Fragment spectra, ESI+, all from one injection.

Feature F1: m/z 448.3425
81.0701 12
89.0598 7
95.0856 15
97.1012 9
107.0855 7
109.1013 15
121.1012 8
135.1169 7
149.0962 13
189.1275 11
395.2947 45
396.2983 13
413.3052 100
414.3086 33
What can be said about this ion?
Tentatively CC(CCCC(C)C1CCC2C3C(O)CC4=CC(=O)CCC4(C)C3CCC12C)C(=O)O or a related isomer (C27H42O4, [M+NH4]+). (p = 0.57). Elutes at 316 s.
Peaks: 81.0701 C6H9+; 95.0856 C7H11+; 97.1012 C7H13+; 107.0855 C8H11+; 109.1013 C8H13+; 135.1169 C10H15+; 149.0962 C10H13O+; 189.1275 C13H17O+; 395.2947 C27H39O2+ loss of 2 H2O + NH3; 413.3052 C27H41O3+ loss of H2O + NH3
Candidates for C27H42O4 [M+NH4]+, with the chance of each: CC(CCCC(C)C1CCC2C3C(O)CC4=CC(=O)CCC4(C)C3CCC12C)C(=O)O, p=27%; not listed, p=73%

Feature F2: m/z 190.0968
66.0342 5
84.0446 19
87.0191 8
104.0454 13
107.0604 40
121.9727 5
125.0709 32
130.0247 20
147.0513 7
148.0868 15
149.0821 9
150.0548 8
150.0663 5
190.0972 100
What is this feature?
C10H12N3O+; most likely C10H11N3O as [M+H]+. No structure assigned. This scan alone may not settle the call. (p = 0.84). Elutes at 370 s.
Peaks: 66.0342 C4H4N+; 84.0446 C4H6NO+; 107.0604 C6H7N2+ loss of C4H5NO; 125.0709 C6H9N2O+ loss of C4H3N; 148.0868 C8H10N3+ loss of C2H2O; 150.0663 C7H8N3O+ loss of C3H4; 190.0972 C10H12N3O+ precursor
Candidates for C10H11N3O [M+H]+, with the chance of each: Cc1cc(C)n2c(=O)cc(C)nc2n1 (in silico), p=18%; not listed, p=82%

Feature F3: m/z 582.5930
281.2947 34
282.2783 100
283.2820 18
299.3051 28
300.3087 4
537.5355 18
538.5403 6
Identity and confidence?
Likely N-[2-(hexadecanoylamino)ethyl]octadecanamide, CCCCCCCCCCCCCCCCCC(=O)NCCNC(=O)CCCCCCCCCCCCCCC or a close isomer (C36H72N2O2, [M+NH4]+). (p = 0.72). Elutes at 363 s.
Peaks: 281.2947 C18H37N2+; 282.2783 C18H36NO+; 299.3051 C18H39N2O+; 537.5355 C34H69N2O2+ loss of C2H7N
Candidates for C36H72N2O2 [M+NH4]+, with the chance of each: N-[2-(hexadecanoylamino)ethyl]octadecanamide, CCCCCCCCCCCCCCCCCC(=O)NCCNC(=O)CCCCCCCCCCCCCCC, p=72%; not listed, p=28%

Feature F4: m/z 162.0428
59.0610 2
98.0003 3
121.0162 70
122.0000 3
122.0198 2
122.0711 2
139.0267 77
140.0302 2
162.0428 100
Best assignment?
Probably not a sample metabolite as such: calcium adduct ion, CaC2H10N4O2+. (p = 0.67). Elutes at 359 s.

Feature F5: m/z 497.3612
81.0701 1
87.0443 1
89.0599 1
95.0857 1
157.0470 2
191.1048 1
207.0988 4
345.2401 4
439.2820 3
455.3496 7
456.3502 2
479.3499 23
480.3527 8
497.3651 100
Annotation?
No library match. Candidate ion formulas, none certain: C27H49N2O6+ 0.24. Precursor loses H2O to 479.3499, C2H2O to 455.3496. Low-mass fragments fit 95.0857 C7H11+, 89.0599 C4H9O2+, 87.0443 C4H7O2+, 81.0701 C6H9+. Elutes at 335 s.

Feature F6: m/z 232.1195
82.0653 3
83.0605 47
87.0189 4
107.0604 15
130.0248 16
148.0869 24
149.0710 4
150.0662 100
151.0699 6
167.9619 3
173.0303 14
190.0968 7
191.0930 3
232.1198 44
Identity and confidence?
C11H14N5O+; most likely C11H13N5O as [M+H]+. No structure assigned. (p = 0.84). Elutes at 376 s.
Peaks: 83.0605 C4H7N2+; 107.0604 C6H7N2+; 148.0869 C8H10N3+ loss of C3H4N2O; 149.0710 C8H9N2O+ loss of C3H5N3; 150.0662 C7H8N3O+ loss of C4H6N2; 190.0968 C10H12N3O+ loss of CH2N2; 232.1198 C11H14N5O+ precursor

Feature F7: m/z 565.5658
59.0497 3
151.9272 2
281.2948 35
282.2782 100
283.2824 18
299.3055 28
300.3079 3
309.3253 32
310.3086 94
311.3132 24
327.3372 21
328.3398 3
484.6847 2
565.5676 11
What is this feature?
Likely N-[2-(hexadecanoylamino)ethyl]octadecanamide, CCCCCCCCCCCCCCCCCC(=O)NCCNC(=O)CCCCCCCCCCCCCCC or a close isomer (C36H72N2O2, [M+H]+). (p = 0.73). Elutes at 352 s.
Peaks: 281.2948 C18H37N2+; 282.2782 C18H36NO+; 299.3055 C18H39N2O+; 309.3253 C20H41N2+; 310.3086 C20H40NO+; 327.3372 C20H43N2O+; 565.5676 C36H73N2O2+ precursor
Candidates for C36H72N2O2 [M+H]+, with the chance of each: N-[2-(hexadecanoylamino)ethyl]octadecanamide, CCCCCCCCCCCCCCCCCC(=O)NCCNC(=O)CCCCCCCCCCCCCCC, p=73%; not listed, p=27%

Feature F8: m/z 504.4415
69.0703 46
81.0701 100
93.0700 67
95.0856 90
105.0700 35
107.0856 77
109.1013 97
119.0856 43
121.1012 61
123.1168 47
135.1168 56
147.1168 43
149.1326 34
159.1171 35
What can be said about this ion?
C32H58NO3+; most likely C32H54O3 as [M+NH4]+. No structure assigned. (p = 0.80). Elutes at 329 s.
Peaks: 69.0703 C5H9+; 81.0701 C6H9+; 93.0700 C7H9+; 95.0856 C7H11+; 105.0700 C8H9+; 107.0856 C8H11+; 109.1013 C8H13+; 119.0856 C9H11+; 123.1168 C9H15+; 135.1168 C10H15+; 147.1168 C11H15+; 149.1326 C11H17+; 159.1171 C12H15+

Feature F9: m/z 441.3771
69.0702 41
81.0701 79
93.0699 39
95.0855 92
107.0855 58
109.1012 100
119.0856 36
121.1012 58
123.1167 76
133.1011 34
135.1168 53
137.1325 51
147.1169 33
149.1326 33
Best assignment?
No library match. Candidate ion formulas, none certain: C24H49N4O3+ 0.53. Top candidate: [M+H]+ of C24H48N4O3. Under C24H49N4O3+: assigned ions: 149.1326 C11H17+, 147.1169 C11H15+, 137.1325 C10H17+, 135.1168 C10H15+, 133.1011 C10H13+, 123.1167 C9H15+, 119.0856 C9H11+, 109.1012 C8H13+, 107.0855 C8H11+, 95.0855 C7H11+, 93.0699 C7H9+, 81.0701 C6H9+, 69.0702 C5H9+. Elutes at 332 s.

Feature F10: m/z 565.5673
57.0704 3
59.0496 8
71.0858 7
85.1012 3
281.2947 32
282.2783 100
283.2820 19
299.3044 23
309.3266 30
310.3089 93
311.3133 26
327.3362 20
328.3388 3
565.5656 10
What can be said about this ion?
Likely N-[2-(hexadecanoylamino)ethyl]octadecanamide, CCCCCCCCCCCCCCCCCC(=O)NCCNC(=O)CCCCCCCCCCCCCCC or a close isomer (C36H72N2O2, [M+H]+). (p = 0.73). Elutes at 362 s.
Peaks: 59.0496 C3H7O+; 71.0858 C5H11+; 281.2947 C18H37N2+; 282.2783 C18H36NO+; 299.3044 C18H39N2O+; 309.3266 C20H41N2+; 310.3089 C20H40NO+; 327.3362 C20H43N2O+; 565.5656 C36H73N2O2+ precursor
Candidates for C36H72N2O2 [M+H]+, with the chance of each: N-[2-(hexadecanoylamino)ethyl]octadecanamide, CCCCCCCCCCCCCCCCCC(=O)NCCNC(=O)CCCCCCCCCCCCCCC, p=73%; not listed, p=27%

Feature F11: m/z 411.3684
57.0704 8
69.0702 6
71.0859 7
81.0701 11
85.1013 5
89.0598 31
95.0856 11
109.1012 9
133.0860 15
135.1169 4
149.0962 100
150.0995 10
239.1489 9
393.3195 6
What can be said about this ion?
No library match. Formula: undetermined. Low-mass fragments fit 109.1012 C8H13+, 95.0856 C7H11+, 89.0598 C4H9O2+, 85.1013 C6H13+, 81.0701 C6H9+, 71.0859 C5H11+, 69.0702 C5H9+, 57.0704 C4H9+. Possible markers: 89.0598 (polyethylene glycol unit). Elutes at 322 s.

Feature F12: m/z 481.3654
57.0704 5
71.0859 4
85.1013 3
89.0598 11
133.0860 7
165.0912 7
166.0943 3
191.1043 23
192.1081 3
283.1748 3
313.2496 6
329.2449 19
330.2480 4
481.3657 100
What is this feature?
C30H50NaO3+; most likely C30H50O3 as [M+Na]+. No structure assigned. (p = 0.78). Elutes at 329 s.
Peaks: 57.0704 C4H9+; 71.0859 C5H11+; 85.1013 C6H13+; 165.0912 C10H13O2+; 191.1043 C10H16NaO2+; 313.2496 C20H34NaO+; 329.2449 C20H34NaO2+; 481.3657 C30H50NaO3+ precursor

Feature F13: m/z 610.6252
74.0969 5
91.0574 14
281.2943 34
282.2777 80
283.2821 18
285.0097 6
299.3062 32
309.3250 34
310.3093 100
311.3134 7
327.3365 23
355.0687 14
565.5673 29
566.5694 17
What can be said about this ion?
Tentative composition C38H80N3O2+. Another ion of the same compound would help confirm this. (p = 0.76). Elutes at 364 s.
Peaks: 74.0969 C4H12N+; 281.2943 C18H37N2+; 282.2777 C18H36NO+; 299.3062 C18H39N2O+; 309.3250 C20H41N2+; 310.3093 C20H40NO+; 327.3365 C20H43N2O+; 565.5673 C36H73N2O2+ loss of C2H7N

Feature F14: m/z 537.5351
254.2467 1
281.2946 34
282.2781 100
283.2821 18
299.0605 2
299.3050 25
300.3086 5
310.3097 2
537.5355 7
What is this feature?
Tentatively N-[2-(hexadecanoylamino)ethyl]hexadecanamide, CCCCCCCCCCCCCCCC(=O)NCCNC(=O)CCCCCCCCCCCCCCC or a related isomer (C34H68N2O2, [M+H]+). Class: Fatty Acyls. (p = 0.68). Elutes at 374 s.
Peaks: 281.2946 C18H37N2+; 282.2781 C18H36NO+; 299.3050 C18H39N2O+; 537.5355 C34H69N2O2+ precursor
Candidates for C34H68N2O2 [M+H]+, with the chance of each: N-[2-(hexadecanoylamino)ethyl]hexadecanamide, CCCCCCCCCCCCCCCC(=O)NCCNC(=O)CCCCCCCCCCCCCCC, p=68%; not listed, p=32%

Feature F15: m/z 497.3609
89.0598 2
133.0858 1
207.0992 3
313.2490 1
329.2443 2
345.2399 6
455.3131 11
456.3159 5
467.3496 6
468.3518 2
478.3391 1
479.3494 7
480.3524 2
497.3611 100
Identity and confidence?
Tentative composition C30H50NaO4+. This scan alone may not settle the call. (p = 0.67). Elutes at 324 s.
Peaks: 207.0992 C10H16NaO3+; 313.2490 C20H34NaO+; 329.2443 C20H34NaO2+; 345.2399 C20H34NaO3+; 455.3131 C27H44NaO4+ loss of C3H6; 467.3496 C29H48NaO3+ loss of CH2O; 479.3494 C30H48NaO3+ loss of H2O; 497.3611 C30H50NaO4+ precursor
Candidates for C30H50O4 [M+Na]+, with the chance of each: CC(C)=CCCC(C)=CC(O)CC(C)=CCCC1(C)C(CCCO)C(=C(C)C=O)CCC1(C)O, p=12%; Isoiridogermanal, CC(C)=CCCC(C)=CCC(O)C(C)=CCCC1(C)C(CCCO)C(=C(C)C=O)CCC1(C)O, p=6%; not listed, p=82%

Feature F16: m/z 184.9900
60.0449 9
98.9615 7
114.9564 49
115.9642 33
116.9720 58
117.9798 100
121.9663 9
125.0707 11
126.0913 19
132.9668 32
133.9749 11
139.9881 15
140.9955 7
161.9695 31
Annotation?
Likely inorganic or metal-containing ion. (p = 0.80). Elutes at 359 s.

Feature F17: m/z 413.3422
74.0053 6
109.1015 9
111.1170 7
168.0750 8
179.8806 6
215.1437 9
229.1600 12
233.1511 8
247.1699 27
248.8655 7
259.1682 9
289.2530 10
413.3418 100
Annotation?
Tentative composition C28H45O2+. (p = 0.73). Elutes at 353 s.
Peaks: 109.1015 C8H13+; 111.1170 C8H15+; 215.1437 C15H19O+; 229.1600 C16H21O+; 247.1699 C16H23O2+; 259.1682 C17H23O2+; 289.2530 C20H33O+; 413.3418 C28H45O2+ precursor
Candidates, with the chance of each: (4-hexylcyclohexyl) 4-(4-propylcyclohexyl)benzoate, CCCCCCC1CCC(OC(=O)c2ccc(C3CCC(CCC)CC3)cc2)CC1 as [M+H]+, p=13%; CC(C)C(C)C=CC(C)C1CCC2C1(C)CCC1C23CCC2(CC(O)CCC12C)OO3 as [M+H-H2O]+, p=6%; C=C(CCC(C)C1CCC2C3=C(CCC21C)C1(C)CCC(O)CC1C(=C)O3)C(C)C as [M+H]+, p=6%; CCCCCCC1CCC(c2ccc(OC(=O)C3CCC(CCC)CC3)cc2)CC1 as [M+H]+, p=5%; 5alpha-ergost-24(28)-ene-3,6-dione, C=C(CCC(C)C1CCC2C3CC(=O)C4CC(=O)CCC4(C)C3CCC12C)C(C)C as [M+H]+, p=4%; not listed, p=66%

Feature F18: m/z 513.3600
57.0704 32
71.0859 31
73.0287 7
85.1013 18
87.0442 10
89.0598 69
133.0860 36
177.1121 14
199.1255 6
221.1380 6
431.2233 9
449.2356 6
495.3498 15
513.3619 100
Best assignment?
Tentative composition C32H49O5+. This scan alone may not settle the call. (p = 0.54). Elutes at 322 s.
Peaks: 57.0704 C4H9+; 71.0859 C5H11+; 73.0287 C3H5O2+; 85.1013 C6H13+; 87.0442 C4H7O2+; 495.3498 C32H47O4+ loss of H2O; 513.3619 C32H49O5+ precursor

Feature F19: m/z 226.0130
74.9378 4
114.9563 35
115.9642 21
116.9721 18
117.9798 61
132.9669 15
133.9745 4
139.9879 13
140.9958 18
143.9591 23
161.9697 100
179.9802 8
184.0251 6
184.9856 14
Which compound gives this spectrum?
Likely inorganic or metal-containing ion. (p = 0.80). Elutes at 371 s.

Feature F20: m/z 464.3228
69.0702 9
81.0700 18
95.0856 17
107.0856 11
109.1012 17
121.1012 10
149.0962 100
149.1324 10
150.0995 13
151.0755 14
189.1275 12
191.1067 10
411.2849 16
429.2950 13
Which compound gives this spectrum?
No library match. Candidate ion formulas, none certain: C23H46NO8+ 0.32. Low-mass fragments fit 149.1324 C11H17+, 109.1012 C8H13+, 107.0856 C8H11+, 95.0856 C7H11+, 81.0700 C6H9+, 69.0702 C5H9+. Elutes at 306 s.

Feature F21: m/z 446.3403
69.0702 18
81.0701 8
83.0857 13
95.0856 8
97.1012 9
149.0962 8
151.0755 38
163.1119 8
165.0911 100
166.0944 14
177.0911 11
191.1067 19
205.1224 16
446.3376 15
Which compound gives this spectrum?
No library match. Candidate ion formulas, none certain: C26H44N3O3+ 0.17; C24H49NO4P+ 0.14. Low-mass fragments fit 97.1012 C7H13+, 95.0856 C7H11+, 83.0857 C6H11+, 81.0701 C6H9+, 69.0702 C5H9+. Elutes at 343 s.

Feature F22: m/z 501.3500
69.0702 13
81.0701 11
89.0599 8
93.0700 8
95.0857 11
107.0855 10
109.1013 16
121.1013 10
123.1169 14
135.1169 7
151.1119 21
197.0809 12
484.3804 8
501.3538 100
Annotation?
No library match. Formula: undetermined. Low-mass fragments fit 135.1169 C10H15+, 123.1169 C9H15+, 109.1013 C8H13+, 107.0855 C8H11+, 95.0857 C7H11+, 93.0700 C7H9+, 89.0599 C4H9O2+, 81.0701 C6H9+, 69.0702 C5H9+. Possible markers: 89.0599 (polyethylene glycol unit). Elutes at 335 s.

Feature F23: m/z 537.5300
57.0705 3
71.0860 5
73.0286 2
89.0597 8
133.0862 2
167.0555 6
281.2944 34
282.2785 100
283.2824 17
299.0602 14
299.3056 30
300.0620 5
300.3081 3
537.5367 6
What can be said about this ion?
Likely N-[2-(hexadecanoylamino)ethyl]hexadecanamide, CCCCCCCCCCCCCCCC(=O)NCCNC(=O)CCCCCCCCCCCCCCC or a close isomer (C34H68N2O2, [M+H]+). (p = 0.71). Elutes at 353 s.
Peaks: 71.0860 C5H11+; 281.2944 C18H37N2+; 282.2785 C18H36NO+; 299.3056 C18H39N2O+; 537.5367 C34H69N2O2+ precursor
Candidates for C34H68N2O2 [M+H]+, with the chance of each: N-[2-(hexadecanoylamino)ethyl]hexadecanamide, CCCCCCCCCCCCCCCC(=O)NCCNC(=O)CCCCCCCCCCCCCCC, p=71%; 2-hexyl-N-[2-(2-hexyldecanoylamino)ethyl]decanamide, CCCCCCCCC(CCCCCC)C(=O)NCCNC(=O)C(CCCCCC)CCCCCCCC, p=4%; not listed, p=25%

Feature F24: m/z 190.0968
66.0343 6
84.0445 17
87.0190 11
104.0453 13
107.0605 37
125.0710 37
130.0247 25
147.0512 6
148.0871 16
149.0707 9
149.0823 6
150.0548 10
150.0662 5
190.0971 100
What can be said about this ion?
C10H12N3O+; most likely C10H11N3O as [M+H]+. No structure assigned. This scan alone may not settle the call. (p = 0.80). Elutes at 360 s.
Peaks: 66.0343 C4H4N+; 84.0445 C4H6NO+; 107.0605 C6H7N2+ loss of C4H5NO; 125.0710 C6H9N2O+ loss of C4H3N; 148.0871 C8H10N3+ loss of C2H2O; 149.0707 C8H9N2O+ loss of C2H3N; 150.0662 C7H8N3O+ loss of C3H4; 190.0971 C10H12N3O+ precursor
Candidates for C10H11N3O [M+H]+, with the chance of each: Cc1cc(C)n2c(=O)cc(C)nc2n1 (in silico), p=16%; not listed, p=84%

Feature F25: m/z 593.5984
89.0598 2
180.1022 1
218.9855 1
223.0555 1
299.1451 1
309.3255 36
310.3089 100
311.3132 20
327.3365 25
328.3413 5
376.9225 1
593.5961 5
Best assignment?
Likely CCCCCCCCCCCCCCCCCC(=O)NCCNC(=O)CCCCCCCCCCCCCCCCC or a close isomer (C38H76N2O2, [M+H]+). (p = 0.75). Elutes at 366 s.
Peaks: 309.3255 C20H41N2+; 310.3089 C20H40NO+; 327.3365 C20H43N2O+; 593.5961 C38H77N2O2+ precursor
Candidates for C38H76N2O2 [M+H]+, with the chance of each: CCCCCCCCCCCCCCCCCC(=O)NCCNC(=O)CCCCCCCCCCCCCCCCC, p=75%; not listed, p=25%

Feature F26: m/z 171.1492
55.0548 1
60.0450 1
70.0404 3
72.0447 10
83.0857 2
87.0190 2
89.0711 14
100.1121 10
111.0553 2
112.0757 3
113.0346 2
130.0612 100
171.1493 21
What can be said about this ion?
C9H19N2O+; most likely C9H18N2O as [M+H]+. No structure assigned. Much of the strong signal is not assigned to this ion. Elutes at 372 s.

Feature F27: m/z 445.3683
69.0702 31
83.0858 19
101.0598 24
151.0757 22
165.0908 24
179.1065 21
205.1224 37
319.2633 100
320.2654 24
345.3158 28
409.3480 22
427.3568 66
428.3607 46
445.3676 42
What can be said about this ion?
C29H49O3+; most likely C29H48O3 as [M+H]+. No structure assigned. (p = 0.74). Elutes at 366 s.
Peaks: 69.0702 C5H9+; 83.0858 C6H11+; 101.0598 C5H9O2+; 151.0757 C9H11O2+; 165.0908 C10H13O2+; 179.1065 C11H15O2+; 205.1224 C13H17O2+; 319.2633 C21H35O2+; 345.3158 C24H41O+; 409.3480 C29H45O+ loss of 2 H2O; 427.3568 C29H47O2+ loss of H2O; 445.3676 C29H49O3+ precursor

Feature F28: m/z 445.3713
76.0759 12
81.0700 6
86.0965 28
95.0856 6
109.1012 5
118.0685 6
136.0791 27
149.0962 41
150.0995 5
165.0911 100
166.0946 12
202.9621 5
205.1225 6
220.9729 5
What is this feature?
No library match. Formula: undetermined. Low-mass fragments fit 109.1012 C8H13+, 95.0856 C7H11+, 86.0965 C5H12N+, 81.0700 C6H9+, 76.0759 C3H10NO+. Possible markers: 86.0965 (leucine or isoleucine immonium). Elutes at 328 s.

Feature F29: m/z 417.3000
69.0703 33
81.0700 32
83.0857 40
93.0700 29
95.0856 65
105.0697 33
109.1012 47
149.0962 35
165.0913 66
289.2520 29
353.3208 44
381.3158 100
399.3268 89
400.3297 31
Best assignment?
The ion is C26H41O4+. This scan alone may not settle the call. (p = 0.97). Elutes at 337 s.
Peaks: 69.0703 C5H9+; 81.0700 C6H9+; 83.0857 C6H11+; 93.0700 C7H9+; 95.0856 C7H11+; 105.0697 C8H9+; 109.1012 C8H13+; 149.0962 C10H13O+; 165.0913 C10H13O2+; 289.2520 C20H33O+

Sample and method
Organism: Rattus norvegicus
Acquired on: Q Exactive
Sample metadata: material: feces
Project: ONR RatStudy
